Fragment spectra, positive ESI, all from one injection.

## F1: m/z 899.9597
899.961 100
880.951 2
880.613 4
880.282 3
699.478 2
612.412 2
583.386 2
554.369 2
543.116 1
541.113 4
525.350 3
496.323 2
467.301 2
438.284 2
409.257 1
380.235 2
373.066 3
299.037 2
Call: No confident formula. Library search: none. Eluted at 7.9 min.

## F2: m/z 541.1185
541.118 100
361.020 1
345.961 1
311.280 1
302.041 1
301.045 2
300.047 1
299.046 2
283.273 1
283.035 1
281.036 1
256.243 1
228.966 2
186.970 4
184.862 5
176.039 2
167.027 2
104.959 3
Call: Reads as inorganic or metal-containing ion. This scan alone may not settle the call. Eluted at 7.7 min.

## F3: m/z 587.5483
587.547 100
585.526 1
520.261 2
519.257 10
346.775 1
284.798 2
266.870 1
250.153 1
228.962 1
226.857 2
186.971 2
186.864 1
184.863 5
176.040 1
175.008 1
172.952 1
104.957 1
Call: Reads as inorganic or metal-containing ion. This scan alone may not settle the call. Eluted at 7.1 min.

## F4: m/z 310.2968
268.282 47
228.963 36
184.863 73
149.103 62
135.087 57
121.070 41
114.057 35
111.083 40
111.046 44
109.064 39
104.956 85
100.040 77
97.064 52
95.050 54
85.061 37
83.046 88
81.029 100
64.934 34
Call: No confident formula. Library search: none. Eluted at 6.4 min.

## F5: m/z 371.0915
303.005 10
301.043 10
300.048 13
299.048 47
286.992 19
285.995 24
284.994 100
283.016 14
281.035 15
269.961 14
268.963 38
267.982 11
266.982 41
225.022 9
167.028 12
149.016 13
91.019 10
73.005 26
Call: Reads as iron adduct ion (FeC14H23N2O6+). This scan alone may not settle the call. Eluted at 6.2 min.

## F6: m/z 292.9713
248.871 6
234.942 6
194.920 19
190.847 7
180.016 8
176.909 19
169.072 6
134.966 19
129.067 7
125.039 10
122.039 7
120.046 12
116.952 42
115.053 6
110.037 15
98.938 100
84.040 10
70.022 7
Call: Reads as inorganic or metal-containing ion. This scan alone may not settle the call. Eluted at 9.7 min.

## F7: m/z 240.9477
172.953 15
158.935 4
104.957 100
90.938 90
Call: Reads as inorganic or metal-containing ion. Eluted at 9.4 min.

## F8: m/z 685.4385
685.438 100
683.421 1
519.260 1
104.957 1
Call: Composition C42H63NaO4P+; not identified further. This ion alone may not settle the call. Eluted at 8.2 min.

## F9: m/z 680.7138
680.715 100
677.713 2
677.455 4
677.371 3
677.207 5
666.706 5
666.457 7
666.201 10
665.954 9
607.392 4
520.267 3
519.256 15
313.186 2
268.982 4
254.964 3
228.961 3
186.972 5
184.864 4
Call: Reads as inorganic or metal-containing ion. This scan alone may not settle the call. Eluted at 7.4 min.

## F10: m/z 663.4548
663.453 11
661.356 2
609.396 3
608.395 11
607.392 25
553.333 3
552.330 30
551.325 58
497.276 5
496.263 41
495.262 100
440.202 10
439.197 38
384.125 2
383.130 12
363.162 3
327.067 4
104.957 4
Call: Tentative composition C42H64O4P+. This spectrum alone may not be enough to confirm it. Eluted at 8.4 min.

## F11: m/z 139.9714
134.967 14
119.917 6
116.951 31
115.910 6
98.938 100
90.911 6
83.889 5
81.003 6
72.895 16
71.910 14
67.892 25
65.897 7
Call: Reads as inorganic or metal-containing ion. Eluted at 9.7 min.

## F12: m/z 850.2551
685.436 11
430.083 8
429.081 26 C21H17O10+
373.081 8
372.092 10
371.092 33 C23H15O5+
360.018 12 C9H12O15+•
359.018 37
358.056 8 C17H12NO8+
357.057 24
356.059 40
355.059 100
341.005 10
299.048 41
284.994 23 C3H9O15+
281.035 12 C5H13O13+
225.023 11
223.042 19
Call: Tentative composition C42H44NO18+. This ion alone may not settle the call. Eluted at 7.6 min.

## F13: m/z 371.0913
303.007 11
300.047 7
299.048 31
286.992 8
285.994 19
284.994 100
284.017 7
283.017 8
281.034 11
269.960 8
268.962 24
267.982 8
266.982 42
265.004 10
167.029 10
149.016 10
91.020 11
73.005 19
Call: Ranked ion formulas (unconfirmed): C15H19N2O7S+ (score 0.23, explains 55%). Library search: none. Eluted at 6.5 min.

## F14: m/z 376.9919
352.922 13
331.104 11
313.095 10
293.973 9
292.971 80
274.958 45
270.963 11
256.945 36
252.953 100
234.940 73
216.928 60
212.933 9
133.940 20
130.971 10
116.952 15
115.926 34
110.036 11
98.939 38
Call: Reads as inorganic or metal-containing ion. Eluted at 9.7 min.

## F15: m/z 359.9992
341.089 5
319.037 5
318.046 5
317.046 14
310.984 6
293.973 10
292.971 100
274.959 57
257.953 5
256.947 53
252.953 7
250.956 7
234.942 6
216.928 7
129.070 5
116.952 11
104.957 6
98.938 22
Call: Reads as inorganic or metal-containing ion. Eluted at 9.7 min.

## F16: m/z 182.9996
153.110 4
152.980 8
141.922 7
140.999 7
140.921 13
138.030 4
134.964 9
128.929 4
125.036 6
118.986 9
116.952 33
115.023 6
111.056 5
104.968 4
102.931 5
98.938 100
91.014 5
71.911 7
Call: Reads as inorganic or metal-containing ion. Eluted at 9.8 min.

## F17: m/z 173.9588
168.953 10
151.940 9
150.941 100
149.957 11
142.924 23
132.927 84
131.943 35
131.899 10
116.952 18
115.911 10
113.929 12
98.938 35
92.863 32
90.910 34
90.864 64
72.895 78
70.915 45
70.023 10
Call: Reads as inorganic or metal-containing ion. Eluted at 9.6 min.

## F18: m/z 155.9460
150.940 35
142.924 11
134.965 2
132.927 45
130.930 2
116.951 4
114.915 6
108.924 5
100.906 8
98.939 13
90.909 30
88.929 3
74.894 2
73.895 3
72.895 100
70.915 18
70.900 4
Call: Reads as inorganic or metal-containing ion. Eluted at 9.6 min.

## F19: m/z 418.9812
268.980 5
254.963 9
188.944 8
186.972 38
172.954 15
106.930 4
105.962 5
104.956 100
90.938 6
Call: Reads as inorganic or metal-containing ion. Eluted at 9.5 min.

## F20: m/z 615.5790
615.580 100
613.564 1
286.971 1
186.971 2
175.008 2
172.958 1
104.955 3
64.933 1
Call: Reads as inorganic or metal-containing ion. Eluted at 8.9 min.

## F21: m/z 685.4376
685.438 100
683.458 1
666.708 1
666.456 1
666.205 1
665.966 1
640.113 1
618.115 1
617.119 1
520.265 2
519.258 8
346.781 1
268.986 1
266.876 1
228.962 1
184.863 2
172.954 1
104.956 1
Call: Composition C42H63NaO4P+; not identified further. This ion alone may not settle the call. Eluted at 7.0 min.

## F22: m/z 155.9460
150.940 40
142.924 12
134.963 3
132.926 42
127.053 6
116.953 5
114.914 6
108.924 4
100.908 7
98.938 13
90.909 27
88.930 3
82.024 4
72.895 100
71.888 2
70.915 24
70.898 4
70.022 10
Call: Reads as inorganic or metal-containing ion. Eluted at 9.9 min.

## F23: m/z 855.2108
855.210 100 precursor
721.190 4
429.081 2
373.089 2 C17H18NaO8+
372.092 2
371.090 2
361.019 2 C16H9O10+
360.018 2
359.021 2 C11H12NaO12+
357.057 6 C16H14NaO8+
356.060 5
355.060 7
301.049 2
300.048 2 C12H12O9+•
299.047 3
284.991 1
225.022 1 C4H10NaO9+
223.043 1 C5H12NaO8+
Call: Tentative composition C42H40NaO18+. This scan alone may not settle the call. Eluted at 7.5 min.

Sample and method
MS platform: impact HD
Run type: blank
Data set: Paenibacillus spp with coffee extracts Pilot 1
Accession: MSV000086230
